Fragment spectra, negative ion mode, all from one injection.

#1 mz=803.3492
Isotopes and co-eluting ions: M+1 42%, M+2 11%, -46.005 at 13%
[112.986 100] C2H2NaO4-
[129.891 19]
[463.358 19]
[555.771 22]
Which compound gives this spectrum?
Ion formula probably C39H56NaO16-. Another ion of the same compound would help confirm this. Estimated probability 0.73. RT 4.7 min. Collision energy 30.

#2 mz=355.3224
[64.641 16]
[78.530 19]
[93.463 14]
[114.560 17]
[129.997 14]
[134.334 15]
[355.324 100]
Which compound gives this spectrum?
Ion formula probably C22H43O3-. A better scan would help confirm this. The spectrum may be mixed. RT 4.7 min. Collision energy 30.

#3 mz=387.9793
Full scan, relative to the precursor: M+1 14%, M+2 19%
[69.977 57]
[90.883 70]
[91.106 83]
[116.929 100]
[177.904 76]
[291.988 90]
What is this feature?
Likely inorganic or metal-containing ion. Estimated probability 0.65. RT 4.6 min. Collision energy 30.

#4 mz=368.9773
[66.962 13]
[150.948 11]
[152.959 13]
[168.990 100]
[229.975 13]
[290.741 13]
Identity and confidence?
Likely inorganic or metal-containing ion. Estimated probability 0.65. RT 4.9 min. Collision energy 30.

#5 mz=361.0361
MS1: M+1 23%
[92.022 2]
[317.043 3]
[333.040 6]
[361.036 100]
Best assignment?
Ion formula probably C20H9O7-. Estimated probability 0.80. RT 4.5 min. Collision energy 30.
Possible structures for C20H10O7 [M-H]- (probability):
  Spiroxin C, O=C1c2c(O)ccc3c2C2(Oc4cccc5c4C3(O2)C2OC2C5=O)C2OC12, p=0.15
  O=C1C2=C(OC3(O)C=CC(=O)c4c(O)ccc2c43)C(=O)c2c(O)cccc21, p=0.05
  other, p=0.80

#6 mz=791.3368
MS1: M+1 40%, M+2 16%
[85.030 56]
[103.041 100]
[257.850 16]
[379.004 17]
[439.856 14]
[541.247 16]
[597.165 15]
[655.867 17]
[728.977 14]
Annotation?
Unknown. RT 4.9 min. Collision energy 30.

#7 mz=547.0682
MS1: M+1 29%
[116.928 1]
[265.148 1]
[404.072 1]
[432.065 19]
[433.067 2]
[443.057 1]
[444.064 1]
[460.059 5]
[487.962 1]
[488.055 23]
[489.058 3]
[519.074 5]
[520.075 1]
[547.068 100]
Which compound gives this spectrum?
Ion formula probably C31H15O10-. Another ion of the same compound would help confirm this. Estimated probability 0.63. RT 5.3 min. Collision energy 30.

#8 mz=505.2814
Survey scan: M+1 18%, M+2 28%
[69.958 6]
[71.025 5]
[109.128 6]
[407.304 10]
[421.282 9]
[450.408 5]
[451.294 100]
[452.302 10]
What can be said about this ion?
Losses from the precursor: H3PO4 to 407.304. RT 5.2 min. Collision energy 30.

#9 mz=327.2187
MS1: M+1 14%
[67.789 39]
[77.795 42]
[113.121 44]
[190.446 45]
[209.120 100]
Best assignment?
Ion formula probably C18H31O5-. A better scan would help confirm this. Some main peaks are unassigned, so the spectrum may be mixed. RT 4.5 min. Collision energy 30.

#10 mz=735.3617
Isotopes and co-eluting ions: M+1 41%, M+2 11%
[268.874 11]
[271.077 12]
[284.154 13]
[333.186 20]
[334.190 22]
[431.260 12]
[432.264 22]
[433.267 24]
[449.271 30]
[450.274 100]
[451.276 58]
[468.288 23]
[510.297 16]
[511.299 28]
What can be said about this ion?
Ion formula probably C38H55O14-. A better scan would help confirm this. RT 4.7 min. Collision energy 30.

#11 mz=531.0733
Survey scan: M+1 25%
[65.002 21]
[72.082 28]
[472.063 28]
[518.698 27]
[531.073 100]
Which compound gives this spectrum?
Composition C31H15O9-; not identified further. Another ion of the same compound would help confirm this. RT 5.2 min. Collision energy 30.

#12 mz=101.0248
[52.927 17]
[58.016 17]
[59.014 24] C2H3O2- loss of C2H2O
[73.030 83] C3H5O2- loss of CO
[77.076 15]
[101.025 100] precursor
What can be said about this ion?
Ion formula probably C4H5O3-. Estimated probability 0.90. The spectrum may be mixed. RT 5.2 min. Collision energy 30.

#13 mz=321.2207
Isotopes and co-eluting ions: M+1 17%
[78.959 19] O3P-
[95.857 10]
[120.067 10]
[209.096 20] C8H18O4P-
[321.221 100] precursor
Identity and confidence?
Tentatively Bis(2-ethylhexyl) phosphate, CCCCC(CC)COP(=O)(O)OCC(CC)CCCC or a related isomer (C16H35O4P, [M-H]-). Likely class: Organic phosphoric acids and derivatives. Estimated probability 0.53. RT 5.3 min. Collision energy 30.
Possible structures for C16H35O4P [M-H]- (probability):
  Bis(2-ethylhexyl) phosphate, CCCCC(CC)COP(=O)(O)OCC(CC)CCCC, p=0.43
  hexadecyl dihydrogen phosphate, CCCCCCCCCCCCCCCCOP(=O)(O)O, p=0.08
  dioctyl hydrogen phosphate, CCCCCCCCOP(=O)(O)OCCCCCCCC, p=0.06
  dioctan-2-yl hydrogen phosphate, CCCCCCC(C)OP(=O)(O)OC(C)CCCCCC, p=0.03
  other, p=0.40

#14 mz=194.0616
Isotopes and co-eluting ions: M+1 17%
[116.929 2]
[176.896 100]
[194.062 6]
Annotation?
Ion formula probably C13H8NO-. Some main peaks are unassigned, so the spectrum may be mixed. RT 4.8 min. Collision energy 30.

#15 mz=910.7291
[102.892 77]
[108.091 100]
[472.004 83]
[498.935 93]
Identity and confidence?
Ion formula probably C53H101NO8P-. Some main peaks are unassigned, so the spectrum may be mixed. RT 5.0 min. Collision energy 30.

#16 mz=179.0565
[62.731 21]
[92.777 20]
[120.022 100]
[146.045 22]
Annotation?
Composition C6H11O6-; not identified further. Another ion of the same compound would help confirm this. Some main peaks are unassigned, so the spectrum may be mixed. The spectrum may be mixed. RT 4.6 min. Collision energy 30.

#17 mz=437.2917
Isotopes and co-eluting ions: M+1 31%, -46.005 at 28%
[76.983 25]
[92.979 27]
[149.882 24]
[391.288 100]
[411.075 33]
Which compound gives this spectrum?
Composition C25H41O6-; not identified further. Some main peaks are unassigned, so the spectrum may be mixed. RT 4.9 min. Collision energy 30.

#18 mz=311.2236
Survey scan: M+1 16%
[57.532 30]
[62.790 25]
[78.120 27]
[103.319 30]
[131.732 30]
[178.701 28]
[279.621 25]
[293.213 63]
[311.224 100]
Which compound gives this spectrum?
Composition C18H31O4-; not identified further. A better scan would help confirm this. Some main peaks are unassigned, so the spectrum may be mixed. RT 5.2 min. Collision energy 30.

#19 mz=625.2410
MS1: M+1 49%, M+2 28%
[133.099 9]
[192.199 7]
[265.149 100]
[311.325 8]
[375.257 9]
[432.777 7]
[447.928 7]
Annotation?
Tentative formulas, best first: C32H37N2O11- (59% of fragment height). RT 5.3 min. Collision energy 30.

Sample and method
Source: Staphylococcus xylosus
Acquired on: Thermo Orbitrap Exploris 120
Method: negative ion mode
Strain: isolate E63
Treatment: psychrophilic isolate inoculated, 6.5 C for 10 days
Material: sterilized milk culture
Group: psychrophile
This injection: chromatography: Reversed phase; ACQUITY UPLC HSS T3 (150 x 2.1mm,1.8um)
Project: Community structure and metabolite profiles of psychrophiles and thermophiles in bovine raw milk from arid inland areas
